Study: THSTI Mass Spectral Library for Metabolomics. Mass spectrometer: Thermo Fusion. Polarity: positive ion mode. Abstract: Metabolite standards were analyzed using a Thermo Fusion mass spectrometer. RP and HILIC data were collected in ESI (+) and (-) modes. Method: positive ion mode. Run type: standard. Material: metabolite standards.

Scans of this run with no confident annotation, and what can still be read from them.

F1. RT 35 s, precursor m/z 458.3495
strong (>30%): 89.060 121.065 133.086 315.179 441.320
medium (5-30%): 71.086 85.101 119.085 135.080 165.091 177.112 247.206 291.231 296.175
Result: [M+NH4]+ of C25H44O6; a weak lead is CCCCCCCCCc1ccc(OCCOCCOCCOCCOCCO)cc1 or something close to it. Class: Benzene and substituted derivatives.
Annotated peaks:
  441.320 = C25H45O6+ (NH3 lost)
  315.179 = C16H27O6+ (C9H21N lost)
  247.206 = C17H27O+
  165.091 = C10H13O2+
  135.080 = C9H11O+
  121.065 = C8H9O+
  119.085 = C9H11+
  85.101 = C6H13+
  71.086 = C5H11+
Chance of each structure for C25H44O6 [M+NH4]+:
  0.28 CCCCCCC(C)(C)c1ccc(OCCOCCOCCOCCOCCO)cc1
  0.14 CCCCCCCCCc1ccc(OCCOCCOCCOCCOCCO)cc1
  0.58 none of these

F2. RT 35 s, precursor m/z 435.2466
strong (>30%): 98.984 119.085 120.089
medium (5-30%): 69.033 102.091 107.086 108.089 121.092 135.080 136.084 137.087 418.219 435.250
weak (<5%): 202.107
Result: Fragments with one fitting formula: 135.080 C9H11O+, 119.085 C9H11+, 107.086 C8H11+, 102.091 C5H12NO+, 69.033 C4H5O+.

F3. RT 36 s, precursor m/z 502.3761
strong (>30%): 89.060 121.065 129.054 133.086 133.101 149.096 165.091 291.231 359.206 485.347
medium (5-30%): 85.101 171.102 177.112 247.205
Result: [M+NH4]+ of C27H48O7; a weak lead is CCCCCCCCCc1ccc(OCCOCCOCCOCCOCCOCCO)cc1 or something close to it.
Annotated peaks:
  485.347 = C27H49O7+ (NH3 lost)
  359.206 = C18H31O7+ (C9H21N lost)
  247.205 = C17H27O+
  171.102 = C9H15O3+
  165.091 = C10H13O2+
  149.096 = C10H13O+
  133.101 = C10H13+
  129.054 = C6H9O3+
  121.065 = C8H9O+
  85.101 = C6H13+
Chance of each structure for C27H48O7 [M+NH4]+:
  0.32 CCCCCCCCCc1ccc(OCCOCCOCCOCCOCCOCCO)cc1
  0.08 CCCCCCC(C)(C)c1ccc(OCCOCCOCCOCCOCCOCCO)cc1
  0.06 CCCCCCCCCc1ccccc1OCCOCCOCCOCCOCCOCCO
  0.03 CCC(C)(C)CC(C)(C)c1ccc(OCCOCCOCCOCCOCCOCCO)cc1 (in silico)
  0.51 none of these

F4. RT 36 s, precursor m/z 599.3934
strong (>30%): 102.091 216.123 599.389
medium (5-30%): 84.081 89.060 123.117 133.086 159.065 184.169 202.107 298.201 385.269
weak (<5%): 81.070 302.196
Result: Fragments with one fitting formula: 133.086 C6H13O3+, 123.117 C9H15+, 102.091 C5H12NO+, 89.060 C4H9O2+, 84.081 C5H10N+, 81.070 C6H9+. Often a marker: 84.081 (lysine or pipecolate immonium); isomers are possible. Candidate ion formulas, none certain: C31H55N2O9+ (score 0.14, explains 100%).

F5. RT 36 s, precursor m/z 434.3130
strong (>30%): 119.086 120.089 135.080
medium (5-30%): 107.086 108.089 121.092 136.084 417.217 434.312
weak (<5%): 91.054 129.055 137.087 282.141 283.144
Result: Fragments with one fitting formula: 135.080 C9H11O+, 119.086 C9H11+, 107.086 C8H11+.

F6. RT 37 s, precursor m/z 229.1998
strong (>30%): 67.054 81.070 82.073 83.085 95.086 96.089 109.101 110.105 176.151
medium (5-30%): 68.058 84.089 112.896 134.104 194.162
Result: Composition C13H26NO2+; not identified further. What was isolated is the M+1 isotope of that ion.

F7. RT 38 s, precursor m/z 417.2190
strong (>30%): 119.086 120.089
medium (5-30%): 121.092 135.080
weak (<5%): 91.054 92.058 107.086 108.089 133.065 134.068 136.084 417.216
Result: Fragments with one fitting formula: 135.080 C9H11O+, 119.086 C9H11+. Candidate ion formulas, none certain: C26H29N2O3+ (score 0.42, explains 84%).

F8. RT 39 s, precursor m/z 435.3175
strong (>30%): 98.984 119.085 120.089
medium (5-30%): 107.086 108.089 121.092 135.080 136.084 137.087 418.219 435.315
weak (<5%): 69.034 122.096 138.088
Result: Fragments with one fitting formula: 135.080 C9H11O+, 119.085 C9H11+, 107.086 C8H11+.

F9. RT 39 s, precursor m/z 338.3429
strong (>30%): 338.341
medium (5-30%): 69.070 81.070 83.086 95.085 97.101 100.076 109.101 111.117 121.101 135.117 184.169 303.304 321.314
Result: Ion C22H44NO+, likely [M+H]+ of C22H43NO; structure open. Class: Fatty Acyls.
Annotated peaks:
  338.341 = C22H44NO+ (precursor)
  321.314 = C22H41O+ (NH3 lost)
  303.304 = C22H39+ (H2O + NH3 lost)
  184.169 = C11H22NO+ (C11H22 lost)
  135.117 = C10H15+
  121.101 = C9H13+
  111.117 = C8H15+
  109.101 = C8H13+
  100.076 = C5H10NO+
  97.101 = C7H13+
  95.085 = C7H11+
  83.086 = C6H11+
  81.070 = C6H9+
  69.070 = C5H9+

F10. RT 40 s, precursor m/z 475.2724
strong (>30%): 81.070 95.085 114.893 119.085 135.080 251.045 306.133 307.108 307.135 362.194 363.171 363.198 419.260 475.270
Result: Fragments with one fitting formula: 119.085 C9H11+, 95.085 C7H11+, 81.070 C6H9+.

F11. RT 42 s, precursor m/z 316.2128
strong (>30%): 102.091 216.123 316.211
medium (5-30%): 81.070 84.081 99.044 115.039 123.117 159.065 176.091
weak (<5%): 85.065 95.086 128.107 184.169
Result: Tentatively COC(=O)CCC(=O)OCCN1C(C)(C)CC(O)CC1(C)C (C16H29NO5, [M+H]+). Class: Fatty Acyls.
Annotated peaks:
  316.211 = C16H30NO5+ (precursor)
  216.123 = C10H18NO4+ (C6H12O lost)
  176.091 = C7H14NO4+ (C9H16O lost)
  159.065 = C7H11O4+ (C9H19NO lost)
  128.107 = C7H14NO+ (C9H16O4 lost)
  123.117 = C9H15+ (C7H15NO5 lost)
  115.039 = C5H7O3+
  102.091 = C5H12NO+
  99.044 = C5H7O2+
  85.065 = C5H9O+
  84.081 = C5H10N+
  81.070 = C6H9+
Chance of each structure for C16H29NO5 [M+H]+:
  0.62 COC(=O)CCC(=O)OCCN1C(C)(C)CC(O)CC1(C)C
  0.07 C=C(CC(=O)OC)OOCCN1C(C)(C)CC(O)CC1(C)C
  0.05 COC(=O)CCC(=O)OCCN1C(C)(C)CCC(O)C1(C)C
  0.26 none of these

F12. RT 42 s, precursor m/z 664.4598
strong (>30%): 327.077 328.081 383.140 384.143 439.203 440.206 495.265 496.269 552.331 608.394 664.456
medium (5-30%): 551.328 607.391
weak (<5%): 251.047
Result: Composition C42H64O4P+; not identified further. What was isolated is the M+1 isotope of that ion.

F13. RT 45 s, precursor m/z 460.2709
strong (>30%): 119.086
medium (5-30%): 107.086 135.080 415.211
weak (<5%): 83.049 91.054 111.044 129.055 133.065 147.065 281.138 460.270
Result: Ion formula probably C26H38NO6+. A better scan would help confirm this.
Annotated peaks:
  460.270 = C26H38NO6+ (precursor)
  415.211 = C24H31O6+ (C2H7N lost)
  281.138 = C15H21O5+ (C11H17NO lost)
  135.080 = C9H11O+
  119.086 = C9H11+
  107.086 = C8H11+

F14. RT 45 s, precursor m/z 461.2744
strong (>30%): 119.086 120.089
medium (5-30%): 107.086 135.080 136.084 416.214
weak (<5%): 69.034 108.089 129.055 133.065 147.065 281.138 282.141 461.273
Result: Ion formula probably C26H38NO6+. What was isolated is the M+1 isotope of that ion.

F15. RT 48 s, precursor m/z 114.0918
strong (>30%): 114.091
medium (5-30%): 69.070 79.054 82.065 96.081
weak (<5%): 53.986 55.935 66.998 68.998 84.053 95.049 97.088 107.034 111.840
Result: Ion C6H12NO+, likely [M+H]+ of C6H11NO; structure open.
Annotated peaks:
  114.091 = C6H12NO+ (precursor)
  96.081 = C6H10N+ (H2O lost)
  82.065 = C5H8N+ (CH4O lost)
  79.054 = C6H7+ (H2O + NH3 lost)
  69.070 = C5H9+ (CH3NO lost)
Chance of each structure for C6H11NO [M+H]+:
  0.29 Caprolactam, OC1=NCCCCC1
  0.71 none of these

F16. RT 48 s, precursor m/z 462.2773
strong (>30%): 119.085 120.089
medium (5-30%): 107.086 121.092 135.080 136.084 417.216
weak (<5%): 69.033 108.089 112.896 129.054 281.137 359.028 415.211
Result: Fragments with one fitting formula: 135.080 C9H11O+, 119.085 C9H11+, 107.086 C8H11+. Candidate ion formulas, none certain: C28H36N3O3+ (score 0.13, explains 71%).

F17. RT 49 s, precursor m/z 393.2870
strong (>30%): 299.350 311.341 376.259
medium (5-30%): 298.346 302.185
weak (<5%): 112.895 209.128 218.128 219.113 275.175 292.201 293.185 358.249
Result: Ion formula probably C21H37N4O3+.
Annotated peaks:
  376.259 = C21H34N3O3+ (NH3 lost)
Chance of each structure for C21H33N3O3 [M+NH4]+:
  0.44 CC(C)(C)C(=O)Nc1cc(NC(=O)C(C)(C)C)cc(NC(=O)C(C)(C)C)c1
  0.56 none of these

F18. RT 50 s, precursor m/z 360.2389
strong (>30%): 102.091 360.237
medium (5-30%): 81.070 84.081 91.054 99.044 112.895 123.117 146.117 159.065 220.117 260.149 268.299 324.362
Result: Ion formula probably C18H34NO6+.
Annotated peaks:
  360.237 = C18H34NO6+ (precursor)
  260.149 = C12H22NO5+ (C6H12O lost)
  220.117 = C9H18NO5+ (C9H16O lost)
  159.065 = C7H11O4+
  146.117 = C7H16NO2+
  123.117 = C9H15+
  102.091 = C5H12NO+
  99.044 = C5H7O2+
  91.054 = C7H7+
  84.081 = C5H10N+
  81.070 = C6H9+

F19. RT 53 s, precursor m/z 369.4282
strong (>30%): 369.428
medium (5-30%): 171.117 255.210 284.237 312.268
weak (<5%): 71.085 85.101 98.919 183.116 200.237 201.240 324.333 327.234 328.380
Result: Fragments with one fitting formula: 85.101 C6H13+, 71.085 C5H11+.

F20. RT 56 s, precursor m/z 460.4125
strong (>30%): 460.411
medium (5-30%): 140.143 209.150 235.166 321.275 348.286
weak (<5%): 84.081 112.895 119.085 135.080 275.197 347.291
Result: Fragments with one fitting formula: 140.143 C9H18N+, 119.085 C9H11+.

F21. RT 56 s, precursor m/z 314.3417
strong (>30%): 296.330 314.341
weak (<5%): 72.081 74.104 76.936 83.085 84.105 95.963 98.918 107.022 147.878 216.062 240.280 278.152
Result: Ion formula probably C20H44NO+.
Annotated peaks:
  314.341 = C20H44NO+ (precursor)
  296.330 = C20H42N+ (H2O lost)
  83.085 = C6H11+
  72.081 = C4H10N+
Chance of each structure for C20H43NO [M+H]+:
  0.24 Paecilaminol, CCC(C)CC(C)CCCCCCCCCCC(O)C(C)N
  0.76 none of these

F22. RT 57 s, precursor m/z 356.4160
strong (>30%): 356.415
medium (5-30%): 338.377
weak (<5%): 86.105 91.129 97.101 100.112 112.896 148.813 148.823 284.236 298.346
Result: Fragments with one fitting formula: 100.112 C6H14N+, 97.101 C7H13+.

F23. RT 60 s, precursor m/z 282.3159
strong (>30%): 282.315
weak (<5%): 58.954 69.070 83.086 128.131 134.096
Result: Composition C19H40N+; not identified further.

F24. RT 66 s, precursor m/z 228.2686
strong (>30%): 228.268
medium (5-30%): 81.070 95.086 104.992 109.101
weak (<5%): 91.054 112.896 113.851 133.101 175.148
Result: No annotation.

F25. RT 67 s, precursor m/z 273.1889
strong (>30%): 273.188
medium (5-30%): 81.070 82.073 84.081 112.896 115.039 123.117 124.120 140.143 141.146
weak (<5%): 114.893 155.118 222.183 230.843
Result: Mass differences fit C5H8O4 to 141.146. Fragments with one fitting formula: 123.117 C9H15+, 81.070 C6H9+.

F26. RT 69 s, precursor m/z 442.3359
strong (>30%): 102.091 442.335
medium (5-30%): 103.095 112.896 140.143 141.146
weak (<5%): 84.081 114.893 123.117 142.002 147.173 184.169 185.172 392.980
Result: Ion C24H45N2O5+, likely [M+H]+ of C24H44N2O5; structure open. What was isolated is the M+1 isotope of that ion.

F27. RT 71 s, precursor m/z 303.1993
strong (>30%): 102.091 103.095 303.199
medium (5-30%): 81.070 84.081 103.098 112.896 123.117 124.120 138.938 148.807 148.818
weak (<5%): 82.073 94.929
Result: Ion formula probably C15H28NO5+. What was isolated is the M+1 isotope of that ion.

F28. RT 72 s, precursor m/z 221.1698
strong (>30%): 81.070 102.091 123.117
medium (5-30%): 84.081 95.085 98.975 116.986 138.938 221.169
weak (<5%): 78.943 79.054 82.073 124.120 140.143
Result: Fragments with one fitting formula: 102.091 C5H12NO+.

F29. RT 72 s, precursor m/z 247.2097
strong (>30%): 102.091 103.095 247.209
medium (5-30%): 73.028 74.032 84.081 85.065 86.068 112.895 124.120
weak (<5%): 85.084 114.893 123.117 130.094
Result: Ion formula probably C13H28NO3+. What was isolated is the M+1 isotope of that ion.
